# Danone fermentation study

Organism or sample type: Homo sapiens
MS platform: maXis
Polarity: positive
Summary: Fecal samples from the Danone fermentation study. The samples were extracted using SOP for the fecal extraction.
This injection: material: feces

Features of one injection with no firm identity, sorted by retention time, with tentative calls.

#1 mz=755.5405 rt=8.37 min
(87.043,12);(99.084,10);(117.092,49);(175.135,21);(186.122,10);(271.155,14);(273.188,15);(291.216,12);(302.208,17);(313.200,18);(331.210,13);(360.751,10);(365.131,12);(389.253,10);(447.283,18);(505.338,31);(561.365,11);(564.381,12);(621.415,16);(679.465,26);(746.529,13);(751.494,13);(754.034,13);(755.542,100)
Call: Small ions: 117.092 C6H13O2+, 87.043 C4H7O2+.

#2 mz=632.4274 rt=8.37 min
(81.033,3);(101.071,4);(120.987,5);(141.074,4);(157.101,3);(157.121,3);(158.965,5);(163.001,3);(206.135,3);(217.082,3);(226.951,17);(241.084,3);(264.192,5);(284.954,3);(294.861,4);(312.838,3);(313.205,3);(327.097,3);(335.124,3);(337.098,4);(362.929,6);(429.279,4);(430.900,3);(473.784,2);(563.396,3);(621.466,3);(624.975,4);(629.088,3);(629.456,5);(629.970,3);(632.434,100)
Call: Small ions: 157.101 C12H13+, 101.071 C4H9N2O+.

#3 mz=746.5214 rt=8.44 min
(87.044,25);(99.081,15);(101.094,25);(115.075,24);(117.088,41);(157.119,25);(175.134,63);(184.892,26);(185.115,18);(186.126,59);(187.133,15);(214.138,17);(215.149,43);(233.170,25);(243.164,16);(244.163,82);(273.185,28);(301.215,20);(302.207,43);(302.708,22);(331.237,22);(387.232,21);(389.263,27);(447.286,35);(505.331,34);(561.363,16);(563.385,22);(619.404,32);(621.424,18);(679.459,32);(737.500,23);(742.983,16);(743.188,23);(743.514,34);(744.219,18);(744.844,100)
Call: Small ions: 99.081 C6H11O+, 87.044 C4H7O2+.

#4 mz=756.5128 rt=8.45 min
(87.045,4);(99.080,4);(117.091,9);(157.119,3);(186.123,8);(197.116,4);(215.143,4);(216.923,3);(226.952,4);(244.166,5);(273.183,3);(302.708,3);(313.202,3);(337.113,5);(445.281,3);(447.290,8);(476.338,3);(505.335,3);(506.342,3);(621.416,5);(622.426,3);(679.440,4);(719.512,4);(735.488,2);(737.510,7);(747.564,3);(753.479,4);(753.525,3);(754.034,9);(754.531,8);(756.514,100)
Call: Tentative composition C41H75NO9P+. This scan alone may not settle the call.

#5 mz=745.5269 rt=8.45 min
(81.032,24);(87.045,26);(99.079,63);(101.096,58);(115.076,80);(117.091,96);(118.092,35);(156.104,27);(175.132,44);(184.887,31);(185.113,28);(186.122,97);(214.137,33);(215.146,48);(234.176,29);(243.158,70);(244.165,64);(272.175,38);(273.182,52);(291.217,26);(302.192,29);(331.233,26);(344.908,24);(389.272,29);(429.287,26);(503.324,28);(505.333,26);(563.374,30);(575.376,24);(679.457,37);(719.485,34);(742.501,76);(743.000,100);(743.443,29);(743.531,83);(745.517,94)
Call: Small ions: 117.091 C6H13O2+, 115.076 C6H11O2+, 87.045 C4H7O2+.

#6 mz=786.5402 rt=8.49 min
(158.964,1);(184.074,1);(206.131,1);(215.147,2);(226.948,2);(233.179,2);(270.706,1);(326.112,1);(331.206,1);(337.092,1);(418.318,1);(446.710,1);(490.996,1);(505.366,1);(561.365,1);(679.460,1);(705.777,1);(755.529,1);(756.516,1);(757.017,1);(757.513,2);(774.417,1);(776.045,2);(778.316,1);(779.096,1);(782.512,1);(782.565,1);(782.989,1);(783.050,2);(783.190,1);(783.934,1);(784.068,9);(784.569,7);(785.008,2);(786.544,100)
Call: Tentative composition C46H77NO7P+. This scan alone may not settle the call.

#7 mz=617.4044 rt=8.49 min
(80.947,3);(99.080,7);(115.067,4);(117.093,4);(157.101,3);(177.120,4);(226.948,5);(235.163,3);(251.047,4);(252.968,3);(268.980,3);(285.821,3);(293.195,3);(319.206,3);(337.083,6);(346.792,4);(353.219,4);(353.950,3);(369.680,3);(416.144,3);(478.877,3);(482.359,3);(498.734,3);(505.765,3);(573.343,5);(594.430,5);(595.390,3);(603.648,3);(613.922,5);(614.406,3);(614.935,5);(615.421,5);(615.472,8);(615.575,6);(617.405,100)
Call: Tentative composition C36H57O8+.

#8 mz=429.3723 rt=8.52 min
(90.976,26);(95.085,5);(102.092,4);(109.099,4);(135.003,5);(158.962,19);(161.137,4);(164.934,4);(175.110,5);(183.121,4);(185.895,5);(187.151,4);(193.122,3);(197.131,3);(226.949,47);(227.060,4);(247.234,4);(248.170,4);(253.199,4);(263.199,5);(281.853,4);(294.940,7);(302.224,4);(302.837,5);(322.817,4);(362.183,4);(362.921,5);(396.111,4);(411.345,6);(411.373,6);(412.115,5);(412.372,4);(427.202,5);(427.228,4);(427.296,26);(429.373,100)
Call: Tentative composition C29H49O2+. Much of the strong signal is not assigned to this ion.

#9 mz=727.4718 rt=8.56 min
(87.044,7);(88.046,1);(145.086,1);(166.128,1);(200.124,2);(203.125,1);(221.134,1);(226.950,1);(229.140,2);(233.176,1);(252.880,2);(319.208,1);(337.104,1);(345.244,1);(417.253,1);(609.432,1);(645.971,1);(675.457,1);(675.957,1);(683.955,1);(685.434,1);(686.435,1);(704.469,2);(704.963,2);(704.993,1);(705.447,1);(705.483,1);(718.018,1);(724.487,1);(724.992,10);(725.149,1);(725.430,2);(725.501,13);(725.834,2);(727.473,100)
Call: Small ions: 145.086 C7H13O3+, 87.044 C4H7O2+.

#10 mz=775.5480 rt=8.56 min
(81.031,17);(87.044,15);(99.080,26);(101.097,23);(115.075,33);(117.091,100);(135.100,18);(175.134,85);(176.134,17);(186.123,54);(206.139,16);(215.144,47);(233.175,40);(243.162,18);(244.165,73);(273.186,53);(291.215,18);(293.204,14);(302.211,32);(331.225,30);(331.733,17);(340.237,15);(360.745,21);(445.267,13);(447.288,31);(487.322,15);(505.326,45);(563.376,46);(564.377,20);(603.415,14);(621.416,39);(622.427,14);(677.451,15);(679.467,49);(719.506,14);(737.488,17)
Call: Small ions: 117.091 C6H13O2+, 101.097 C6H13O+, 87.044 C4H7O2+.

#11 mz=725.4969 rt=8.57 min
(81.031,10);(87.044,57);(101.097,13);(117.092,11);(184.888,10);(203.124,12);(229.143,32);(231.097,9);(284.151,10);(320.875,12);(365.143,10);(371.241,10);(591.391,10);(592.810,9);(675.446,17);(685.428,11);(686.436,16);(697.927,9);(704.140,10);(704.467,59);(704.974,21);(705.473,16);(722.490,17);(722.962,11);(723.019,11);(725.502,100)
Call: Small ions: 101.097 C6H13O+, 87.044 C4H7O2+.

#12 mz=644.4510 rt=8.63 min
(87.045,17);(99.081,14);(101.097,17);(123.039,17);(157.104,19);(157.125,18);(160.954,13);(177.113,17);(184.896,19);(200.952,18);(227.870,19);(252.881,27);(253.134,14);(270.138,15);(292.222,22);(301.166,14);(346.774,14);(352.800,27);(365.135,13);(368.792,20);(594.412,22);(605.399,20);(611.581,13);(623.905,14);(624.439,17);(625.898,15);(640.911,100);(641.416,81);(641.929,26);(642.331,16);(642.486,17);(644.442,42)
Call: Small ions: 99.081 C6H11O+, 87.045 C4H7O2+.

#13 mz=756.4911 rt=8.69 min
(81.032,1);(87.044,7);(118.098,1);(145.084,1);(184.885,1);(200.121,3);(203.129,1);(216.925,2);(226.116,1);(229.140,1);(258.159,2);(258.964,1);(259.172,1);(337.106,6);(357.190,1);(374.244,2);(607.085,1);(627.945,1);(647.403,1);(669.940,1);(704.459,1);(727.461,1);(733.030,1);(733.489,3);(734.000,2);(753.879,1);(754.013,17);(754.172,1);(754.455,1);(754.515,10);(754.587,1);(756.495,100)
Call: Small ions: 118.098 C4H12N3O+, 87.044 C4H7O2+.

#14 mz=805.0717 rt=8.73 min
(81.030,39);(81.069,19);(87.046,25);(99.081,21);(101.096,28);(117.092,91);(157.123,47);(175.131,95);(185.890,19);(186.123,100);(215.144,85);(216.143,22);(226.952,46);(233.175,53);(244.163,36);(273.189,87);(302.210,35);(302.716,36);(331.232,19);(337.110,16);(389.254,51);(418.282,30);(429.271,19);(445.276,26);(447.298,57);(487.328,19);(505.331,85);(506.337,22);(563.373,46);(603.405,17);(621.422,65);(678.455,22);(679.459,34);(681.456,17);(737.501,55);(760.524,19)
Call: Small ions: 157.123 C9H17O2+, 99.081 C6H11O+, 81.069 C6H9+.

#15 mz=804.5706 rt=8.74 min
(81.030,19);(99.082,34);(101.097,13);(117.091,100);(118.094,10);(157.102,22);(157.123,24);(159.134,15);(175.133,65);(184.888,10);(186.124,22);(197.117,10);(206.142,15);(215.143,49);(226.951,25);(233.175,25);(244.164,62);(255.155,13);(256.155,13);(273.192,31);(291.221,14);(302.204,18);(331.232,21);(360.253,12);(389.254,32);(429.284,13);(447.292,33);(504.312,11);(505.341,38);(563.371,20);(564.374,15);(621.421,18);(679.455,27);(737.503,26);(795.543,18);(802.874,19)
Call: Small ions: 157.123 C9H17O2+, 117.091 C6H13O2+, 101.097 C6H13O+.

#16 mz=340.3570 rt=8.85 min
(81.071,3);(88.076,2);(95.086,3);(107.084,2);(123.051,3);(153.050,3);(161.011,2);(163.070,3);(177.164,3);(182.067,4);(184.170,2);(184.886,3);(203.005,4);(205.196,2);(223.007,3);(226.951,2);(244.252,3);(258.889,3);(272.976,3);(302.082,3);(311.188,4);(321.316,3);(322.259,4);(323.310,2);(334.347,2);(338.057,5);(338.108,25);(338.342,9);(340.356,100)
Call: Small ions: 95.086 C7H11+, 88.076 C4H10NO+.
